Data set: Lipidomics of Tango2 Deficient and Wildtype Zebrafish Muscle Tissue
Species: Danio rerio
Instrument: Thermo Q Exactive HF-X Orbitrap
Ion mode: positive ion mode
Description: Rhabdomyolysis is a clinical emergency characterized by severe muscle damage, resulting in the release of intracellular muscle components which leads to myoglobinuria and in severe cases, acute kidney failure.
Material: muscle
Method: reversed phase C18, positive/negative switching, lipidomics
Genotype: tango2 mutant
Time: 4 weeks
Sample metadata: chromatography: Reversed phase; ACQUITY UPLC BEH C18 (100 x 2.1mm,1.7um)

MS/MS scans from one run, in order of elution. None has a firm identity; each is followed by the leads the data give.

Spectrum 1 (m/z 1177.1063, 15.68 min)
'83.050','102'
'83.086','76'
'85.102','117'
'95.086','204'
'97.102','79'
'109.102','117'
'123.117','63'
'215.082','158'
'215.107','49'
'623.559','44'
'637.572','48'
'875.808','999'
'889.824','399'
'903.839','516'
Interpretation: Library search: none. Formula: undetermined. Fragments with one fitting formula: 123.117 C9H15+, 109.102 C8H13+, 97.102 C7H13+, 95.086 C7H11+, 85.102 C6H13+, 83.086 C6H11+, 83.050 C5H7O+.

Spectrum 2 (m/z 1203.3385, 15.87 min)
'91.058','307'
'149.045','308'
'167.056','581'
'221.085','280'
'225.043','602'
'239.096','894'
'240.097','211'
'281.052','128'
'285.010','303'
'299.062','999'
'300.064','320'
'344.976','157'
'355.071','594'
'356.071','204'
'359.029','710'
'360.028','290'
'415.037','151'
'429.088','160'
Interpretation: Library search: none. Formula: undetermined. Fragments with one fitting formula: 149.045 C5H9O5+.

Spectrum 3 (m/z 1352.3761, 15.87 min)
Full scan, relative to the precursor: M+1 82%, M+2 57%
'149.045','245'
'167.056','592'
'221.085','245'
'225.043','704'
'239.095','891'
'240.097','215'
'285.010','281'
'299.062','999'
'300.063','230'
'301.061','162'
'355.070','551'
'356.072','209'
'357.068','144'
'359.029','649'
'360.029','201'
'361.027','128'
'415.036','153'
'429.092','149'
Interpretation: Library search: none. Formula: undetermined. Fragments with one fitting formula: 149.045 C5H9O5+.

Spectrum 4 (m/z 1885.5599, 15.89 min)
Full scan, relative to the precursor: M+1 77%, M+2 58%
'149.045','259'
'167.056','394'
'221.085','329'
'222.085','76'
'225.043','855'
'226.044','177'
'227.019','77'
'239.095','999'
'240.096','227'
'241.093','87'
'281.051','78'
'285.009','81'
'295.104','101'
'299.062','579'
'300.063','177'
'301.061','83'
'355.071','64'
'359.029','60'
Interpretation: Reads as siloxane background ion. Confidence 0.95.

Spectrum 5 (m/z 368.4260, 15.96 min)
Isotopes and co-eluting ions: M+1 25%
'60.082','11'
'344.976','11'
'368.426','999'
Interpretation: Ion formula probably C25H54N+.

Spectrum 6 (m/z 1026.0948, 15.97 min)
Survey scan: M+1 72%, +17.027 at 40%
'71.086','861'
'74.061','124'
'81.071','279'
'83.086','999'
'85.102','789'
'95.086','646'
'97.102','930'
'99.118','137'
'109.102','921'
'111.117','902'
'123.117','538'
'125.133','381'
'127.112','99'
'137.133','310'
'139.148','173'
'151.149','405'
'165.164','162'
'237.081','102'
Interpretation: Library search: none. Formula: undetermined. Fragments with one fitting formula: 165.164 C12H21+, 151.149 C11H19+, 139.148 C10H19+, 137.133 C10H17+, 127.112 C8H15O+, 125.133 C9H17+, 123.117 C9H15+, 111.117 C8H15+, 109.102 C8H13+, 99.118 C7H15+, 97.102 C7H13+, 95.086 C7H11+, 85.102 C6H13+, 83.086 C6H11+, 81.071 C6H9+, 74.061 C3H8NO+, 71.086 C5H11+.

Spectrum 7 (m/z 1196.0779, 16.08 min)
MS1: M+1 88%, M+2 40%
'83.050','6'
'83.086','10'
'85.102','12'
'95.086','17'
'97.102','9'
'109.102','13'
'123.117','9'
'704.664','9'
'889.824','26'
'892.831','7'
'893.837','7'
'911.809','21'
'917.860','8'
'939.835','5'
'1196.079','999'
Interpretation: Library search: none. Formula: undetermined. Fragments with one fitting formula: 123.117 C9H15+, 109.102 C8H13+, 97.102 C7H13+, 95.086 C7H11+, 85.102 C6H13+, 83.086 C6H11+, 83.050 C5H7O+.

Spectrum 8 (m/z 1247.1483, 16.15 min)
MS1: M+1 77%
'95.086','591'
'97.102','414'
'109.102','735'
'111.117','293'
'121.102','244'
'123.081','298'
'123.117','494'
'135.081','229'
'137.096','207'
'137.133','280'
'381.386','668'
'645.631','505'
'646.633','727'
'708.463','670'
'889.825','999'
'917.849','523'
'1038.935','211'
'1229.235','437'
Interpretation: Ion formula probably C78H152NO9+. Confidence 0.59.
Annotated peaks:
- 95.086 C7H11+
- 97.102 C7H13+
- 109.102 C8H13+
- 111.117 C8H15+
- 121.102 C9H13+
- 123.081 C8H11O+
- 123.117 C9H15+
- 135.081 C9H11O+
- 137.096 C9H13O+
- 137.133 C10H17+
- 889.825 C57H109O6+
- 1038.935 C63H124NO9+

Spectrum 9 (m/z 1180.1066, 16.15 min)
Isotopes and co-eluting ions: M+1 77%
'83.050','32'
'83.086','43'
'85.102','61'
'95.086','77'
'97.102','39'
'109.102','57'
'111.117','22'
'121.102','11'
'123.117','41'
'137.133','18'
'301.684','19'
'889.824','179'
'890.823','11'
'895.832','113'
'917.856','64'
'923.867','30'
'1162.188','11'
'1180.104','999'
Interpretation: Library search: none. Formula: undetermined. Fragments with one fitting formula: 137.133 C10H17+, 123.117 C9H15+, 121.102 C9H13+, 111.117 C8H15+, 109.102 C8H13+, 97.102 C7H13+, 95.086 C7H11+, 85.102 C6H13+, 83.086 C6H11+, 83.050 C5H7O+.

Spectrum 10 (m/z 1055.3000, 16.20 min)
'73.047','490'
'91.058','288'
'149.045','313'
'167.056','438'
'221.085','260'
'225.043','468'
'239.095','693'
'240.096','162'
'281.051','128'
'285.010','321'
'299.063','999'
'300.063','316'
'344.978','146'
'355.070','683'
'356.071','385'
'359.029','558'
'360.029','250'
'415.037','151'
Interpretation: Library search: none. Formula: undetermined. Fragments with one fitting formula: 149.045 C5H9O5+.

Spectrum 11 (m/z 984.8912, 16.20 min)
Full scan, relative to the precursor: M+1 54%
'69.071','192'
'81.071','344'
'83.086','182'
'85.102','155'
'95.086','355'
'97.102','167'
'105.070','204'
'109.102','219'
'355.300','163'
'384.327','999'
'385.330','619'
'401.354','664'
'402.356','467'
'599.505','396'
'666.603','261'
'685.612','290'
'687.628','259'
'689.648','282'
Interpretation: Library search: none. Formula: undetermined. Fragments with one fitting formula: 109.102 C8H13+, 105.070 C8H9+, 97.102 C7H13+, 95.086 C7H11+, 85.102 C6H13+, 83.086 C6H11+, 81.071 C6H9+, 69.071 C5H9+.

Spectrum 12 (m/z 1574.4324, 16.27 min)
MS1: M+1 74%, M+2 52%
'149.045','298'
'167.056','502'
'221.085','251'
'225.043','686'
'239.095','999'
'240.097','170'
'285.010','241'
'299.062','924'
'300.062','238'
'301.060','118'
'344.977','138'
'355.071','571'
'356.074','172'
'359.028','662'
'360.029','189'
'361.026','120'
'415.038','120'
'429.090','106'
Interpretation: Reads as siloxane background ion. Confidence 0.95.

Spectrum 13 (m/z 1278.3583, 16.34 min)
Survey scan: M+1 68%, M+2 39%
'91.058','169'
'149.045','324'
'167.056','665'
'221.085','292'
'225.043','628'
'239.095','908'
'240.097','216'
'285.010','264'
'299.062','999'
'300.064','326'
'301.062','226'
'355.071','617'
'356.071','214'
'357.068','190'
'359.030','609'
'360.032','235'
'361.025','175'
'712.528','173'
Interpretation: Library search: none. Formula: undetermined.

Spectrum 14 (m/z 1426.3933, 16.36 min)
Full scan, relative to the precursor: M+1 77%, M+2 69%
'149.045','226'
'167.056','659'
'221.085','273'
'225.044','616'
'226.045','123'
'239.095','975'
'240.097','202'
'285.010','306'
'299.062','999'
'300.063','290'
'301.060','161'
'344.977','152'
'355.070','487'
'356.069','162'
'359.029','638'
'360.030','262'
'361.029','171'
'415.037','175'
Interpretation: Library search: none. Formula: undetermined. Fragments with one fitting formula: 149.045 C5H9O5+.

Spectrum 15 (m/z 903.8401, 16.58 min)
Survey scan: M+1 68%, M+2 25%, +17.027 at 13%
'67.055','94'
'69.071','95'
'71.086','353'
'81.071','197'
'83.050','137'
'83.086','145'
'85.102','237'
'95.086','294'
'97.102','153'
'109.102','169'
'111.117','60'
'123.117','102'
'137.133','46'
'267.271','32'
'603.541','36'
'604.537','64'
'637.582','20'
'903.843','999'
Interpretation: Ion formula probably C58H111O6+. Another ion of the same compound would help confirm this. Confidence 0.57.
Annotated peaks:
- 67.055 C5H7+
- 69.071 C5H9+
- 71.086 C5H11+
- 81.071 C6H9+
- 83.050 C5H7O+
- 83.086 C6H11+
- 85.102 C6H13+
- 95.086 C7H11+
- 97.102 C7H13+
- 109.102 C8H13+
- 111.117 C8H15+
- 123.117 C9H15+
- 137.133 C10H17+
- 637.582 C40H77O5+
- 903.843 C58H111O6+ (precursor)

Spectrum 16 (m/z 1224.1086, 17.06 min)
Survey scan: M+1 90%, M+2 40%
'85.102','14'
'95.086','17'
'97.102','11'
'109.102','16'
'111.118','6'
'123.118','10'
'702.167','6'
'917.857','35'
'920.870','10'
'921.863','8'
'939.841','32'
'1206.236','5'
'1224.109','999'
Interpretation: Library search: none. Formula: undetermined. Fragments with one fitting formula: 123.118 C9H15+, 111.118 C8H15+, 109.102 C8H13+, 97.102 C7H13+, 95.086 C7H11+, 85.102 C6H13+.

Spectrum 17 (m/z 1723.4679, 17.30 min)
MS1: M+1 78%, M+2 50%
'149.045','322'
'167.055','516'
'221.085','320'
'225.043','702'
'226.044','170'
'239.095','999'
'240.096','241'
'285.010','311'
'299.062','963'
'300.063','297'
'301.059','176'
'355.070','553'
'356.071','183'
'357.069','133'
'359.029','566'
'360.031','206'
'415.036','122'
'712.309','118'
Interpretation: Reads as siloxane background ion. Confidence 0.95.

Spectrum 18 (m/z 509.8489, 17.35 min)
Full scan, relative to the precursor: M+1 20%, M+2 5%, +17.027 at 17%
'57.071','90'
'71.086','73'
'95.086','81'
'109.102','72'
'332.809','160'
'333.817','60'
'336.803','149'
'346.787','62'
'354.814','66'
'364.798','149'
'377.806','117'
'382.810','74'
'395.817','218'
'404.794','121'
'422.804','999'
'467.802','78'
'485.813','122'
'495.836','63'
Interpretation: Reads as inorganic or metal-containing ion. Confidence 0.80.

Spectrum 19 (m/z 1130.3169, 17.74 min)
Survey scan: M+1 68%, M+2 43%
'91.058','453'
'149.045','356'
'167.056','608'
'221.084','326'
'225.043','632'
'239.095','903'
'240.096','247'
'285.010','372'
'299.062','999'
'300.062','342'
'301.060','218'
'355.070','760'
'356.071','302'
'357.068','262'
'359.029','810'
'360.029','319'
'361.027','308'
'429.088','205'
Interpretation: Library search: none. Formula: undetermined. Fragments with one fitting formula: 149.045 C5H9O5+.

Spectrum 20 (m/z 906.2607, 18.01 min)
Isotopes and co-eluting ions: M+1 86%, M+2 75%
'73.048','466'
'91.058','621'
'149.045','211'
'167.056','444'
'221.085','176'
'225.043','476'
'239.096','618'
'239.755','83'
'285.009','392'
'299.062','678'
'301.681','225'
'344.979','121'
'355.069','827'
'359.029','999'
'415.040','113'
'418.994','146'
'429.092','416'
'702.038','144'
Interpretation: Reads as siloxane background ion. Confidence 0.95.

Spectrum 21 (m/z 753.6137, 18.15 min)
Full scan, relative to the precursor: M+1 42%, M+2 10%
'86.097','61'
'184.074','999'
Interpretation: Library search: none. Ranked ion formulas (unconfirmed): C40H86N2O8P+, score 0.09. Fragments with one fitting formula: 86.097 C5H12N+.

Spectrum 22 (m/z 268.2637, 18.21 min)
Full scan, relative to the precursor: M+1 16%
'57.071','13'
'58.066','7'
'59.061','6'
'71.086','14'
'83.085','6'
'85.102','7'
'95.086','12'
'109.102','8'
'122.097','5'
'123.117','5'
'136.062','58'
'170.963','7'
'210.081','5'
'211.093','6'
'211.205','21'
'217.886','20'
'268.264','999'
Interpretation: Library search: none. Formula: undetermined. Fragments with one fitting formula: 123.117 C9H15+, 109.102 C8H13+, 95.086 C7H11+, 85.102 C6H13+, 83.085 C6H11+, 71.086 C5H11+, 59.061 C2H7N2+, 58.066 C3H8N+, 57.071 C4H9+.

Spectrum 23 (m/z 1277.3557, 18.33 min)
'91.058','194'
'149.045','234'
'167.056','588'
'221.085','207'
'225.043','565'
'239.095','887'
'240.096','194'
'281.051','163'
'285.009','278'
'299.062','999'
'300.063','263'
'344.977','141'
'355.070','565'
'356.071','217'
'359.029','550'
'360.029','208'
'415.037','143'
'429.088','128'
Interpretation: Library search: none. Formula: undetermined. Fragments with one fitting formula: 149.045 C5H9O5+.

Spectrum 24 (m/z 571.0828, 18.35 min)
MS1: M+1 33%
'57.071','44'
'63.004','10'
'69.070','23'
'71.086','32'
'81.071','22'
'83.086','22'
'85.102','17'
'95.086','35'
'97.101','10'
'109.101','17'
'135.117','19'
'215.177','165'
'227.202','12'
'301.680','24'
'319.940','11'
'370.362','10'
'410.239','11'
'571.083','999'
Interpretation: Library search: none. Formula: undetermined. Fragments with one fitting formula: 135.117 C10H15+, 109.101 C8H13+, 97.101 C7H13+, 95.086 C7H11+, 85.102 C6H13+, 83.086 C6H11+, 81.071 C6H9+, 71.086 C5H11+, 69.070 C5H9+, 57.071 C4H9+.

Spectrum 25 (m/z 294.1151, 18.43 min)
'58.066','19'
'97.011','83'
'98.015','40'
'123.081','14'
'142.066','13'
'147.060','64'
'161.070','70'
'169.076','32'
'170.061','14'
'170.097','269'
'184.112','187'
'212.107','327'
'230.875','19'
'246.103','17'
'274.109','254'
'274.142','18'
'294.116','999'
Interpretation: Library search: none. Formula: undetermined. Mass differences fit HF to 274.109. Fragments with one fitting formula: 170.097 C12H12N+, 58.066 C3H8N+. The spectrum may be mixed.
